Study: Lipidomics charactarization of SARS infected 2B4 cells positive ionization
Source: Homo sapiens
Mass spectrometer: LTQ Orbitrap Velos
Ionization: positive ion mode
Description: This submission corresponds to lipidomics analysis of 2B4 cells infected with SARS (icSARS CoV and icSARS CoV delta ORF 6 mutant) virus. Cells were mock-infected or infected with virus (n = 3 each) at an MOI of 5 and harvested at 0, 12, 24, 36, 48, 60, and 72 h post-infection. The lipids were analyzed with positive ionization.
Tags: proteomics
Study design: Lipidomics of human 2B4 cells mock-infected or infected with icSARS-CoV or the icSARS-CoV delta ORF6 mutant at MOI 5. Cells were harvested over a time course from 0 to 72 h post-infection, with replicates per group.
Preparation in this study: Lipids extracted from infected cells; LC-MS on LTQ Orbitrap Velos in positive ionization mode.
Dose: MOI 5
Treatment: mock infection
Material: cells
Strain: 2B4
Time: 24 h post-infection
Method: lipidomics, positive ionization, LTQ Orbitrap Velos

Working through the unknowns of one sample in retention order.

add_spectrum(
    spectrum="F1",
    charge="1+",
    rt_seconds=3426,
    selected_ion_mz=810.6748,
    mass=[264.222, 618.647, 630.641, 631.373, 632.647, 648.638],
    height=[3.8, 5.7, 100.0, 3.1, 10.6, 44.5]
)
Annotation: Composition C48H92NO8+; not identified further. A better scan would help confirm this.

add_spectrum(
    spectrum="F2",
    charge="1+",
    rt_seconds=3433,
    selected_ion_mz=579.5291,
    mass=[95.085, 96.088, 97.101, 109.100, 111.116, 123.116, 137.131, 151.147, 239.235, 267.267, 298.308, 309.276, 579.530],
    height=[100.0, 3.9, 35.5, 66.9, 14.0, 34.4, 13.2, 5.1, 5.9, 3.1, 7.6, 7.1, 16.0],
    label=["C7H11+", "", "C7H13+", "C8H13+", "C8H15+", "C9H15+", "C10H17+", "C11H19+", "C16H31O+", "", "", "C20H37O2+", "C37H71O4+ precursor"]
)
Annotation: Tentative composition C37H71O4+.

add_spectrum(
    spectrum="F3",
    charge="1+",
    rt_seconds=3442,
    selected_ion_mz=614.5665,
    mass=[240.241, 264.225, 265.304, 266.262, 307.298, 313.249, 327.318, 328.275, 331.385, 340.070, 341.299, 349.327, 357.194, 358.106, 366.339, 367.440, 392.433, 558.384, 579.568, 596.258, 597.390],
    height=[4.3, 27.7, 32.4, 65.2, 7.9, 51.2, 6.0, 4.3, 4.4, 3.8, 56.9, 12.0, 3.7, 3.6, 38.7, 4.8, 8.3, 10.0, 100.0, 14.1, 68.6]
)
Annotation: Tentative composition C37H76NO5+.

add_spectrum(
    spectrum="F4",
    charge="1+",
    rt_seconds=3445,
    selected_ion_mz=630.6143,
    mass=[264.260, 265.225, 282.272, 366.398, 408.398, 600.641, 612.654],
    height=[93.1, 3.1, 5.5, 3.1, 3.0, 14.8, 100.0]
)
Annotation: Composition C42H80NO2+; not identified further. A better scan would help confirm this. Some main peaks are unassigned, so the spectrum may be mixed.

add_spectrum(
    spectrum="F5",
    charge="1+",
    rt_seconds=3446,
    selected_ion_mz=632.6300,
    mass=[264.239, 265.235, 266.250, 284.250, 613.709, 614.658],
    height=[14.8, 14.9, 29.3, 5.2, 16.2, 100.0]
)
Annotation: Tentative composition C42H82NO2+. A better scan would help confirm this. Some main peaks are unassigned, so the spectrum may be mixed.

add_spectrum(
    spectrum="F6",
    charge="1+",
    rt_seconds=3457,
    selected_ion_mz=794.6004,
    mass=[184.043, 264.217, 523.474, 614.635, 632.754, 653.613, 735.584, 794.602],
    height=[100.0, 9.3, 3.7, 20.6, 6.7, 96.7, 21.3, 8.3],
    label=["", "", "", "", "", "", "C44H82NO5P+•", "C46H85NO7P+ precursor"]
)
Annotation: C46H85NO7P+; most likely C46H84NO7P as [M+H]+. No structure assigned. A better scan would help confirm this. Confidence 0.73.

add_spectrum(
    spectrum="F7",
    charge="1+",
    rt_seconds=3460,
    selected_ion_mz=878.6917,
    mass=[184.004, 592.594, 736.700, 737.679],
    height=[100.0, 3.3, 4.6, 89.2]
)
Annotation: Tentative composition C52H97NO7P+. A better scan would help confirm this.

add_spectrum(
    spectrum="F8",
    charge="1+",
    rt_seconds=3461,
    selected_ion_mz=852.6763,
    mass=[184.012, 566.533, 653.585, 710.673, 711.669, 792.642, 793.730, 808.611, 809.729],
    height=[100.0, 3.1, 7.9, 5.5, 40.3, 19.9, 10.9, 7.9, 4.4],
    label=["", "", "", "C48H88NO2+ (C2H7O5P lost)", "", "", "", "C47H87NO7P+ (C3H8 lost)", ""]
)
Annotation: Tentative composition C50H95NO7P+. A better scan would help confirm this. Confidence 0.83.

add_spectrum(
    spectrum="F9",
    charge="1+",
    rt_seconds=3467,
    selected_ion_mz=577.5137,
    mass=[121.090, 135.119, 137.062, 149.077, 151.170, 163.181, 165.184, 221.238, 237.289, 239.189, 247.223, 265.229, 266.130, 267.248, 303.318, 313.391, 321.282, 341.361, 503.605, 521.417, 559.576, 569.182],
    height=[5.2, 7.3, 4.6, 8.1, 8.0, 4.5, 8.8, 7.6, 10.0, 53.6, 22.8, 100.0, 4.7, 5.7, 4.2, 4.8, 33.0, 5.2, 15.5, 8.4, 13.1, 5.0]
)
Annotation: Composition C37H69O4+; not identified further. A better scan would help confirm this.

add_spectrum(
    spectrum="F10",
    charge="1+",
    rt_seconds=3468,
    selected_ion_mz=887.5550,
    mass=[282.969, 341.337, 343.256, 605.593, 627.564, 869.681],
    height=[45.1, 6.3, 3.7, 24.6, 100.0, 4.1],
    label=["", "", "", "", "C42H75O3+", ""]
)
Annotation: Probably PI 38:4, C47H83O13P, as [M+H]+. A better scan would help confirm this. Confidence 0.73.

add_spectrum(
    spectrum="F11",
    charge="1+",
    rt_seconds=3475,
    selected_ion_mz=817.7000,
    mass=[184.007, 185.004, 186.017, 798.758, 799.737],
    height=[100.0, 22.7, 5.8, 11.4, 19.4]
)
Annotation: Tentative composition C47H96N2O6P+. What was isolated is the M+2 isotope of that ion.

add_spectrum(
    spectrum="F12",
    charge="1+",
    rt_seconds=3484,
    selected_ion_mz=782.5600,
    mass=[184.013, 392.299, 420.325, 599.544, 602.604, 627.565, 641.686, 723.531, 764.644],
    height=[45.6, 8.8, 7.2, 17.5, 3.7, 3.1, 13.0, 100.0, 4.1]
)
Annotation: Tentative composition C42H82NNaO8P+. A better scan would help confirm this.

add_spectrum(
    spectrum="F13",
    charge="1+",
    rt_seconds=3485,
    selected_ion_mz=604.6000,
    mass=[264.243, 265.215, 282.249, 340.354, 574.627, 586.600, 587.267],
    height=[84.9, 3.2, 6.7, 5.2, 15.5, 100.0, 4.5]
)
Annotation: Composition C40H78NO2+; not identified further. A better scan would help confirm this. Some main peaks are unassigned, so the spectrum may be mixed.

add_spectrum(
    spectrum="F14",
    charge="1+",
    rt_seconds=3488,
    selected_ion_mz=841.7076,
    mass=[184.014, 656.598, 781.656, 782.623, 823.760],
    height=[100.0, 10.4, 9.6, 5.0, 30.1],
    label=["C7H7NO3P+", "", "C46H90N2O5P+ (C3H8O lost)", "", ""]
)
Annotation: A weak lead: SM 44:2;O2, C49H97N2O6P, [M+H]+. A better scan would help confirm this. Confidence 0.66.

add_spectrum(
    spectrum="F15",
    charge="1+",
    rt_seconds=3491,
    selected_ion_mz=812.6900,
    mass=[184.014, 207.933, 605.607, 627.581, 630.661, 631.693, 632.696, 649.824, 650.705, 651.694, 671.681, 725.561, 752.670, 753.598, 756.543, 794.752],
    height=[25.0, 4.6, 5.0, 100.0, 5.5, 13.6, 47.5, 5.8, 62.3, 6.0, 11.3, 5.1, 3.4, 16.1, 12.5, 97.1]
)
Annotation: Tentative composition C48H94NO8+. A better scan would help confirm this.

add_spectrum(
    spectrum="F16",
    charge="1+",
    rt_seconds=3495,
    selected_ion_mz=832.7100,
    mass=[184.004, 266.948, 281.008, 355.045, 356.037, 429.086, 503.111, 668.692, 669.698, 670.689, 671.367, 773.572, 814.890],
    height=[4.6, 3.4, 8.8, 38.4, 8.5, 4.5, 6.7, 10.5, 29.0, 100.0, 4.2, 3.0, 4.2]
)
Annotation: Tentative composition C48H96NO9+. What was isolated is the M+2 isotope of that ion.

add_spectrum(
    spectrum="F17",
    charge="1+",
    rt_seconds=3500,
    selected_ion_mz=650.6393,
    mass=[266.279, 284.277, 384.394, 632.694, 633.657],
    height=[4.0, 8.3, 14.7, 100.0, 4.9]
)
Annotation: Composition C42H84NO3+; not identified further. A better scan would help confirm this.

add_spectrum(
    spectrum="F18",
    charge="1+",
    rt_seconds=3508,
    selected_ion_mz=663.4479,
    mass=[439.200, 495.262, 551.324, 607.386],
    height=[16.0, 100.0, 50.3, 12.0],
    label=["C26H32O4P+", "C30H40O4P+ (C12H24 lost)", "C34H48O4P+ (C8H16 lost)", "C38H56O4P+ (C4H8 lost)"]
)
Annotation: [M+H]+ of C42H63O4P; probably Tris(2,4-di-tert-butylphenyl)phosphate, CC(C)(C)c1ccc(OP(=O)(Oc2ccc(C(C)(C)C)cc2C(C)(C)C)Oc2ccc(C(C)(C)C)cc2C(C)(C)C)c(C(C)(C)C)c1 or a near isomer. Confidence 0.75.
Ranked candidates for C42H63O4P [M+H]+: Tris(2,4-di-tert-butylphenyl)phosphate, CC(C)(C)c1ccc(OP(=O)(Oc2ccc(C(C)(C)C)cc2C(C)(C)C)Oc2ccc(C(C)(C)C)cc2C(C)(C)C)c(C(C)(C)C)c1: 40%; tris(3,5-ditert-butylphenyl) phosphate, CC(C)(C)c1cc(OP(=O)(Oc2cc(C(C)(C)C)cc(C(C)(C)C)c2)Oc2cc(C(C)(C)C)cc(C(C)(C)C)c2)cc(C(C)(C)C)c1: 4%; something else: 56%

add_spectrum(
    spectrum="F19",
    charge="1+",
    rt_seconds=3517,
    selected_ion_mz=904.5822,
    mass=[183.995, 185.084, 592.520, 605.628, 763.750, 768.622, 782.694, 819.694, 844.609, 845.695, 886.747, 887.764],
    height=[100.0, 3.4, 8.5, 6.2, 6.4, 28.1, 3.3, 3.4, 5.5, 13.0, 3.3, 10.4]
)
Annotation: Tentative composition C47H87NO13P+. A better scan would help confirm this.

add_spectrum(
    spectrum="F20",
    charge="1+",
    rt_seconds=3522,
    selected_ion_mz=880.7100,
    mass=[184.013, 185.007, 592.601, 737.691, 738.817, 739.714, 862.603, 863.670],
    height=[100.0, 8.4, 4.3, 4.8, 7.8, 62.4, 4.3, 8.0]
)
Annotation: Tentative composition C52H99NO7P+. Confidence 0.51.

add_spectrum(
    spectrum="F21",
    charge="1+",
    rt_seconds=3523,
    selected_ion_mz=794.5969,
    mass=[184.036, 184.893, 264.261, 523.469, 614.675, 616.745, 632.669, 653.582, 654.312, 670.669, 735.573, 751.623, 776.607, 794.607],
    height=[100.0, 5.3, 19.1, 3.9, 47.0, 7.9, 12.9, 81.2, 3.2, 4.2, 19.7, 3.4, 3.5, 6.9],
    label=["C4H11NO5P+", "", "", "", "", "", "", "C44H77O3+ (C2H8NO4P lost)", "", "", "", "", "", "C46H85NO7P+ precursor"]
)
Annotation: Tentative composition C46H85NO7P+. A better scan would help confirm this. Confidence 0.71.

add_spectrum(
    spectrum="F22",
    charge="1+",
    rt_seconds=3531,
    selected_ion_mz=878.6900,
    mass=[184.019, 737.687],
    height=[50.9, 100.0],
    label=["", "C47H94O3P+ (C5H3NO4 lost)"]
)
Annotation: Tentative composition C52H97NO7P+. A better scan would help confirm this. Confidence 0.65.
